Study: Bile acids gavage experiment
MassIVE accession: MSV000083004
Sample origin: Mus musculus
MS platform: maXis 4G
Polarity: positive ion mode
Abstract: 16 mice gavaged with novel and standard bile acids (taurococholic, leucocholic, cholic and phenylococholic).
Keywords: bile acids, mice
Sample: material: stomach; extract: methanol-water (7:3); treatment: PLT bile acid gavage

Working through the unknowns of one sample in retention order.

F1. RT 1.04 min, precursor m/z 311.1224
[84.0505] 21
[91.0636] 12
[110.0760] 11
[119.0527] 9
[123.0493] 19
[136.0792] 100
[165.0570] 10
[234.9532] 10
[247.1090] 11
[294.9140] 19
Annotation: Tentative composition C14H19N2O6+. A better scan would help confirm this. Some main peaks are unassigned, so the spectrum may be mixed.

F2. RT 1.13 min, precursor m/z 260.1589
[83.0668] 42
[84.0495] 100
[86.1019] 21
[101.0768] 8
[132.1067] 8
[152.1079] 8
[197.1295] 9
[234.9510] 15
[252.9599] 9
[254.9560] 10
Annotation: Peaks explained: 197.1295 C10H17N2O2+, 152.1079 C9H14NO+. C11H22N3O4+; most likely C11H21N3O4 as [M+H]+. No structure assigned. Some main peaks are unassigned, so the spectrum may be mixed.

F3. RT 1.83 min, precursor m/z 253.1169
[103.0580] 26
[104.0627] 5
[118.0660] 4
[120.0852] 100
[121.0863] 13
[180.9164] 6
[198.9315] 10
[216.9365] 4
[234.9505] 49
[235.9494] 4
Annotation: The ion is C12H17N2O4+. A better scan would help confirm this. Some main peaks are unassigned, so the spectrum may be mixed.

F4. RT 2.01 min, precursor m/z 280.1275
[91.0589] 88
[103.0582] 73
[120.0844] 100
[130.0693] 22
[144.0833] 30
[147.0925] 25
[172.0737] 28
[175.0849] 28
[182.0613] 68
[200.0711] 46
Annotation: The ion is C13H18N3O4+. A better scan would help confirm this. Some main peaks are unassigned, so the spectrum may be mixed.

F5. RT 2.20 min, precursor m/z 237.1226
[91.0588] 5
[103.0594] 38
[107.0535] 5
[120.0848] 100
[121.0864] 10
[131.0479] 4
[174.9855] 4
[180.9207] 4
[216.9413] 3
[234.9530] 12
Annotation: The ion is C12H17N2O3+. A better scan would help confirm this. Some main peaks are unassigned, so the spectrum may be mixed.

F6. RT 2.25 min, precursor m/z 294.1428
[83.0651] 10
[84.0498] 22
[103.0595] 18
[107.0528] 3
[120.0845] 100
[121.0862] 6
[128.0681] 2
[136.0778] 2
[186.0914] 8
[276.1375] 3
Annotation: C14H20N3O4+; most likely C14H19N3O4 as [M+H]+. No structure assigned. Some main peaks are unassigned, so the spectrum may be mixed.

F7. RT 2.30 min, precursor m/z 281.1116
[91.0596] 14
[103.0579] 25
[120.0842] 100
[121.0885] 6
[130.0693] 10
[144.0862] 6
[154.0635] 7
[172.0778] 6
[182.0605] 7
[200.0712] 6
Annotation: The ion is C13H17N2O5+. A better scan would help confirm this. Some main peaks are unassigned, so the spectrum may be mixed.

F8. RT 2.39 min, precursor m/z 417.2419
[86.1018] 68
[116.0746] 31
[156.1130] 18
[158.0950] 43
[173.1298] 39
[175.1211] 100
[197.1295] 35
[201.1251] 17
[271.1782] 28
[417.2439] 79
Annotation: The ion is C17H33N6O6+. A better scan would help confirm this.
